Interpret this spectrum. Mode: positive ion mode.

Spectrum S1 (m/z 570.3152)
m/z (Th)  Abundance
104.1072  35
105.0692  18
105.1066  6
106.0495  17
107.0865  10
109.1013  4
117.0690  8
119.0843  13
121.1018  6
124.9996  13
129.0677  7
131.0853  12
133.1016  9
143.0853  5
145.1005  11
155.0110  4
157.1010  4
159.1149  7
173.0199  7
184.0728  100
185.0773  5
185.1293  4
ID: Low-mass fragments fit 143.0853 C11H11+, 133.1016 C10H13+, 131.0853 C10H11+, 106.0495 C3H8NO3+, 104.1072 C5H14NO+. Commonly read as 104.1072 (choline), though other structures fit. Retention time: 36.1 min.

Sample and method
Listed for the study as a whole: rat, mouse
Mass spectrometer: 6530 QTOF/MS
Preparation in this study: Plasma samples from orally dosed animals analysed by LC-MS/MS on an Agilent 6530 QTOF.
Run details: time: 4 h; material: plasma
Data set: sildenafil oral dosing in vivo data at rat, mouse
